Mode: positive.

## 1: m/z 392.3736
[89.0598,999] [151.0967,598] [C6H15O4+] [347.3160,363] [C20H43O4+] [133.0860,351] [85.1013,130] [C6H13+] [90.0631,104] [195.1227,103] [107.0703,75] [C4H11O3+] [134.0892,65] [196.1261,55] [149.0234,54] [87.0442,36] [177.1119,35] [150.0269,32]
Which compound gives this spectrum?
Tentatively 2-[2-(2-hexadecoxyethoxy)ethoxy]ethanol, CCCCCCCCCCCCCCCCOCCOCCOCCO or a related isomer (C22H46O4, [M+NH4]+). (p = 0.50). Retention 11.4 min.
Ranked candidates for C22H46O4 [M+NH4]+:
2-[2-(2-hexadecoxyethoxy)ethoxy]ethanol, CCCCCCCCCCCCCCCCOCCOCCOCCO (50%)
something else (50%)

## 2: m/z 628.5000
[89.0598,999] [C4H9O2+] [133.0860,770] [C6H13O3+] [415.2541,273] [C18H39O10+] [177.1124,225] [C8H17O4+] [87.0443,47] [C4H7O2+] [221.1384,45] [C10H21O5+] [371.2282,34] [131.0704,33]
What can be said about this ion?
Tentatively CCCCCCCCCCCCCCOCCOCCOCCOCCOCCOCCOCCOCCOCCO or a related isomer (C32H66O10, [M+NH4]+). Class: Organooxygen compounds. (p = 0.66). Retention 11.3 min.
Ranked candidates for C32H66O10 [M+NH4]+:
CCCCCCCCCCCCCCOCCOCCOCCOCCOCCOCCOCCOCCOCCO (66%)
something else (34%)

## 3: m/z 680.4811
[495.2664,999] [C30H40O4P+] [551.3295,502] [C34H48O4P+] [439.2039,470] [C26H32O4P+] [607.3920,443] [C38H56O4P+] [663.4544,298] [C42H64O4P+] [383.1411,241] [C22H24O4P+] [327.0790,89] [C18H16O4P+]
Which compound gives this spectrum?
Likely Tris(2,4-di-tert-butylphenyl)phosphate, CC(C)(C)c1ccc(OP(=O)(Oc2ccc(C(C)(C)C)cc2C(C)(C)C)Oc2ccc(C(C)(C)C)cc2C(C)(C)C)c(C(C)(C)C)c1 (C42H63O4P, [M+NH4]+). (p = 0.84). Retention 11.7 min.
Ranked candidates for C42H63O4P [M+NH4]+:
Tris(2,4-di-tert-butylphenyl)phosphate, CC(C)(C)c1ccc(OP(=O)(Oc2ccc(C(C)(C)C)cc2C(C)(C)C)Oc2ccc(C(C)(C)C)cc2C(C)(C)C)c(C(C)(C)C)c1 (84%)
something else (16%)

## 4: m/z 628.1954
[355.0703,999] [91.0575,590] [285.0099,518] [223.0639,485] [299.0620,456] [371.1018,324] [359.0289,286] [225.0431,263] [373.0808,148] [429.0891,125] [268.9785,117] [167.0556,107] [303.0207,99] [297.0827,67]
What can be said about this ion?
Likely siloxane background ion. (p = 0.95). Retention 11.6 min.

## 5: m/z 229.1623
[229.1623,999] [precursor] [147.0668,168] [188.1059,125] [95.0856,113] [C7H11+] [109.1013,111] [C8H13+] [81.0701,93] [C6H9+] [123.1170,76] [C9H15+] [106.0402,71] [97.1012,69] [C7H13+] [83.0858,51] [C6H11+] [188.0924,48] [77.0059,44] [C2H5OS+] [187.0978,40] [91.0214,30] [C3H7OS+]
Identity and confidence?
Tentative composition C13H25OS+. This spectrum alone may not be enough to confirm it. (p = 0.79). Retention 11.6 min.

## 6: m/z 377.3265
[89.0598,999] [133.0860,436] [195.1228,340] [C8H19O5+] [85.1014,175] [C6H13+] [265.1239,103] [321.1862,89] [336.2460,77] [177.1131,72] [151.0975,70] [C6H15O4+] [107.0707,53] [C4H11O3+] [109.1015,44] [C8H13+] [97.1017,42] [C7H13+] [107.0859,40] [81.0703,34]
Best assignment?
Tentatively 2-[2-[2-(2-tridecoxyethoxy)ethoxy]ethoxy]ethanol, CCCCCCCCCCCCCOCCOCCOCCOCCO or a related isomer (C21H44O5, [M+H]+). (p = 0.61). Retention 11.2 min.
Ranked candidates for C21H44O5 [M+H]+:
2-[2-[2-(2-tridecoxyethoxy)ethoxy]ethoxy]ethanol, CCCCCCCCCCCCCOCCOCCOCCOCCO (61%)
something else (39%)

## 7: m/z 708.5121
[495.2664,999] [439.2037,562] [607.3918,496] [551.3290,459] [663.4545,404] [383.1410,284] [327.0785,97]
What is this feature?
Likely siloxane background ion. A better scan would help confirm this. (p = 0.93). Retention 11.6 min.

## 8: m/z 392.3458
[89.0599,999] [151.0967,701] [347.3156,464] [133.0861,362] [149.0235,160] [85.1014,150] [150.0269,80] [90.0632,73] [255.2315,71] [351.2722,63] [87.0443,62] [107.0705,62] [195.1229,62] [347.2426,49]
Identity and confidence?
Tentative composition C22H47O5+. The selected precursor is its M+1 isotope peak. (p = 0.71). Retention 11.5 min.

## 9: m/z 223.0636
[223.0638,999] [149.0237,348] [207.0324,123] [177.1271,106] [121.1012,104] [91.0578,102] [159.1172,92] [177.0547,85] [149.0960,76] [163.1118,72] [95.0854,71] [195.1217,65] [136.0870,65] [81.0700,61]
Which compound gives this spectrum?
By mass alone: 136.0870 C7H10N3+, 95.0854 C7H11+, 81.0700 C6H9+. Formula: undetermined. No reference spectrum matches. Retention 11.6 min.

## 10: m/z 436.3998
[391.3421,999] [C22H47O5+] [89.0598,978] [195.1228,513] [C8H19O5+] [133.0860,479] [436.4008,233] [precursor] [177.1124,152] [85.1013,123] [C6H13+] [107.0704,76] [C4H11O3+] [151.0969,69] [C6H15O4+] [255.2329,56] [285.2788,46] [87.0442,45] [C4H7O2+] [97.1011,33]
Identity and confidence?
Tentatively 2-[2-[2-(2-hexadecoxyethoxy)ethoxy]ethoxy]ethanol, CCCCCCCCCCCCCCCCOCCOCCOCCOCCO or a related isomer (C24H50O5, [M+NH4]+). (p = 0.60). Retention 11.4 min.
Ranked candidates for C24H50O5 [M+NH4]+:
2-[2-[2-(2-hexadecoxyethoxy)ethoxy]ethoxy]ethanol, CCCCCCCCCCCCCCCCOCCOCCOCCOCCO (60%)
something else (40%)

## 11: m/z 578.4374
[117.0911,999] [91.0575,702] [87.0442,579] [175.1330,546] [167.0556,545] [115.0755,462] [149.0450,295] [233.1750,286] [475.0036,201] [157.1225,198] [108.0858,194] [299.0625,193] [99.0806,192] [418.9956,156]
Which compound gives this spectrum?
By mass alone: 157.1225 C9H17O2+, 149.0450 C5H9O5+, 117.0911 C6H13O2+, 115.0755 C6H11O2+, 99.0806 C6H11O+, 87.0442 C4H7O2+. Formula: undetermined. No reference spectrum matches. Retention 11.3 min.

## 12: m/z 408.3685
[89.0598,999] [391.3421,510] [C22H47O5+] [195.1228,475] [C8H19O5+] [133.0860,464] [85.1013,148] [C6H13+] [177.1123,118] [151.0966,71] [C6H15O4+] [107.0703,64] [C4H11O3+] [285.2788,36] [97.1013,35]
Which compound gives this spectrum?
Tentatively 2-[2-[2-(2-tetradecoxyethoxy)ethoxy]ethoxy]ethanol, CCCCCCCCCCCCCCOCCOCCOCCOCCO or a related isomer (C22H46O5, [M+NH4]+). Class: Organooxygen compounds. (p = 0.69). Retention 11.5 min.
Ranked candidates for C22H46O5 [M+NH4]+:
2-[2-[2-(2-tetradecoxyethoxy)ethoxy]ethoxy]ethanol, CCCCCCCCCCCCCCOCCOCCOCCOCCO (69%)
something else (31%)

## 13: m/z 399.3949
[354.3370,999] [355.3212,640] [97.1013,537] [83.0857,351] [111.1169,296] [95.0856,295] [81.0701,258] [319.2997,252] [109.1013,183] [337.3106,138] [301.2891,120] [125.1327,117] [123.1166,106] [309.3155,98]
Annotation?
Losses from the precursor: C2H7N to 354.3370. By mass alone: 125.1327 C9H17+, 123.1166 C9H15+, 111.1169 C8H15+, 109.1013 C8H13+, 97.1013 C7H13+, 95.0856 C7H11+, 83.0857 C6H11+, 81.0701 C6H9+. Formula: undetermined. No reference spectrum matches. Retention 11.2 min.

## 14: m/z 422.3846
[89.0599,999] [133.0861,400] [195.1229,377] [C8H19O5+] [405.3578,269] [C23H49O5+] [85.1014,178] [C6H13+] [177.1123,89] [107.0704,82] [C4H11O3+] [151.0970,71] [C6H15O4+] [97.1012,41] [C7H13+]
What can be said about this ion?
Tentatively 2-[2-[2-(2-pentadecoxyethoxy)ethoxy]ethoxy]ethanol, CCCCCCCCCCCCCCCOCCOCCOCCOCCO or a related isomer (C23H48O5, [M+NH4]+). (p = 0.52). Retention 11.7 min.
Ranked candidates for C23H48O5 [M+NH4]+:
2-[2-[2-(2-pentadecoxyethoxy)ethoxy]ethoxy]ethanol, CCCCCCCCCCCCCCCOCCOCCOCCOCCO (52%)
something else (48%)

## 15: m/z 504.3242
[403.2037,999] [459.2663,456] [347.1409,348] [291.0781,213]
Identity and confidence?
Losses from the precursor: C2H7N to 459.2663. Ranked ion formulas (unconfirmed): C29H47NO4P+ 0.39. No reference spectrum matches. Retention 11.4 min.

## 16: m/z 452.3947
[89.0598,999] [133.0860,564] [435.3685,269] [C24H51O6+] [239.1492,247] [C10H23O6+] [85.1014,160] [C6H13+] [177.1124,113] [151.0967,47] [C6H15O4+] [97.1013,43] [C7H13+] [285.2793,41] [83.0857,33] [195.1227,33]
What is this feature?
[M+NH4]+ of C24H50O6; probably CCCCCCCCCCCCCCOCCOCCOCCOCCOCCO or a near isomer. (p = 0.73). Retention 11.5 min.
Ranked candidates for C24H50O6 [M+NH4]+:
CCCCCCCCCCCCCCOCCOCCOCCOCCOCCO (73%)
something else (27%)

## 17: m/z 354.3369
[91.0577,999] [97.1015,930] [C7H13+] [313.2574,878] [95.0856,731] [C7H11+] [285.0099,716] [81.0700,687] [C6H9+] [83.0860,583] [C6H11+] [111.1173,507] [C8H15+] [109.1019,394] [C8H13+] [125.1331,304] [C9H17+] [95.0163,304] [149.1328,280] [C11H17+] [309.2274,280] [121.1016,269] [C9H13+]
Which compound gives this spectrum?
The ion is C22H44NO2+. A better scan would help confirm this. (p = 0.90). Retention 11.3 min.

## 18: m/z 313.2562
[313.2555,999] [precursor] [95.0857,141] [C7H11+] [97.1013,139] [C7H13+] [109.1014,120] [C8H13+] [83.0857,113] [C6H11+] [81.0701,91] [C6H9+] [123.1168,79] [C9H15+] [111.1168,61] [C8H15+] [137.1322,48] [C10H17+] [77.0059,47] [C2H5OS+] [175.1146,33] [C9H19OS+] [151.1479,30] [C11H19+] [91.0211,29] [C3H7OS+] [121.1011,25] [C9H13+]
What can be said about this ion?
Tentative composition C19H37OS+. (p = 0.85). Retention 11.3 min.

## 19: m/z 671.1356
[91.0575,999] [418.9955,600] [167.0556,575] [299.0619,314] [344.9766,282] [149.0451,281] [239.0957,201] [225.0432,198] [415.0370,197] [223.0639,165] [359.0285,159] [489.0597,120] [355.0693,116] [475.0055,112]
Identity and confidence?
Likely siloxane background ion. (p = 0.95). Retention 11.7 min.

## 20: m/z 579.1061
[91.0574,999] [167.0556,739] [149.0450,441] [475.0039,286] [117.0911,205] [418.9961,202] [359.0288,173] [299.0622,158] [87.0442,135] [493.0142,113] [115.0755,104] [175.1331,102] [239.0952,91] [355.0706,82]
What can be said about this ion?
Likely siloxane background ion. (p = 0.95). Retention 11.4 min.

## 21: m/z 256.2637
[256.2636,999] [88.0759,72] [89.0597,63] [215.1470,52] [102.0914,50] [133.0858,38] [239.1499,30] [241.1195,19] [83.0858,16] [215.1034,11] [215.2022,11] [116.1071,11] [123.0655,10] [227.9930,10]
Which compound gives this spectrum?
The ion is C16H34NO+. A better scan would help confirm this. Retention 11.2 min.

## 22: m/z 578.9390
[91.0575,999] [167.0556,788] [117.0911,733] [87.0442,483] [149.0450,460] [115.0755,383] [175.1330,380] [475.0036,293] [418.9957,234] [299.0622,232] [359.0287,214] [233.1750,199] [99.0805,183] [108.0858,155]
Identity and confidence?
By mass alone: 149.0450 C5H9O5+, 117.0911 C6H13O2+, 115.0755 C6H11O2+, 99.0805 C6H11O+, 87.0442 C4H7O2+. Formula: undetermined. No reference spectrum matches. Retention 11.3 min.

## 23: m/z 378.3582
[89.0599,999] [151.0967,813] [C6H15O4+] [133.0860,277] [361.3317,190] [C21H45O4+] [85.1014,180] [C6H13+] [107.0705,70] [C4H11O3+] [97.1014,34]
Annotation?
Tentatively 2-[2-(2-pentadecoxyethoxy)ethoxy]ethanol, CCCCCCCCCCCCCCCOCCOCCOCCO or a related isomer (C21H44O4, [M+NH4]+). Class: Organooxygen compounds. (p = 0.66). Retention 11.7 min.
Ranked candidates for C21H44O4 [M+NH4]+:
2-[2-(2-pentadecoxyethoxy)ethoxy]ethanol, CCCCCCCCCCCCCCCOCCOCCOCCO (66%)
something else (34%)

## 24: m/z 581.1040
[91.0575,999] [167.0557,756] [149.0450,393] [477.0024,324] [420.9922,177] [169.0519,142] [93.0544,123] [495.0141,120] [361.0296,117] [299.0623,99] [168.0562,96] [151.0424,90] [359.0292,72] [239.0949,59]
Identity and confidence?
By mass alone: 149.0450 C5H9O5+, 93.0544 C3H9O3+. Formula: undetermined. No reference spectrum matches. Retention 11.4 min.

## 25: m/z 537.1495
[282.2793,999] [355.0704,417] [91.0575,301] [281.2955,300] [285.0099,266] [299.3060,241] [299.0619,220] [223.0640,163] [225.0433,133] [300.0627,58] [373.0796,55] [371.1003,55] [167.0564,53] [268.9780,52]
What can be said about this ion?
Likely siloxane background ion. (p = 0.95). Retention 11.3 min.

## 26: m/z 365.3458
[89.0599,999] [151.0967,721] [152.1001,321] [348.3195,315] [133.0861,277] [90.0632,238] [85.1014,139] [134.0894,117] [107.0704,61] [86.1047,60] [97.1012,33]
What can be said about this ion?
Tentatively 2-[2-(2-tetradecoxyethoxy)ethoxy]ethanol, CCCCCCCCCCCCCCOCCOCCOCCO or a related isomer (C20H42O4, [M+NH4]+). The selected precursor is its M+1 isotope peak. (p = 0.57). Retention 11.5 min.

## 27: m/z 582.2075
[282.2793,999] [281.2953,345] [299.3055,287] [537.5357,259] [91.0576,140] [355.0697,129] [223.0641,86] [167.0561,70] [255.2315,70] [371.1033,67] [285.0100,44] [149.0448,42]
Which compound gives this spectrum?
Likely siloxane background ion. A better scan would help confirm this. (p = 0.93). Retention 11.3 min.

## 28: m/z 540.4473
[89.0598,999] [133.0860,808] [327.2017,477] [C14H31O8+] [177.1123,200] [239.1491,41] [C10H23O6+] [283.1749,39]
Annotation?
Tentatively CCCCCCCCCCCCCCOCCOCCOCCOCCOCCOCCOCCO or a related isomer (C28H58O8, [M+NH4]+). (p = 0.61). Retention 11.3 min.
Ranked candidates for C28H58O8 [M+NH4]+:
CCCCCCCCCCCCCCOCCOCCOCCOCCOCCOCCOCCO (61%)
something else (39%)

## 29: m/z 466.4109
[89.0598,999] [133.0861,538] [239.1493,259] [C10H23O6+] [449.3841,239] [C25H53O6+] [85.1014,196] [C6H13+] [177.1125,95] [97.1013,49] [C7H13+] [151.0971,44] [C6H15O4+] [195.1230,38] [83.0861,34]
Annotation?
Tentatively CCCCCCCCCCCCCCCOCCOCCOCCOCCOCCO or a related isomer (C25H52O6, [M+NH4]+). Class: Organooxygen compounds. (p = 0.54). Retention 11.7 min.
Ranked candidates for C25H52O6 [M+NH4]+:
CCCCCCCCCCCCCCCOCCOCCOCCOCCOCCO (54%)
something else (46%)

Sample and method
Source given for the study: environmental samples
MS platform: Q Exactive
Study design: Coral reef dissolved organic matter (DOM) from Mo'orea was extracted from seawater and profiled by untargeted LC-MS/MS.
Setting: coral reef, Mo'orea
Method: Q Exactive LC-MS/MS, PPL extract
Material: seawater DOM (PPL extract)
Study: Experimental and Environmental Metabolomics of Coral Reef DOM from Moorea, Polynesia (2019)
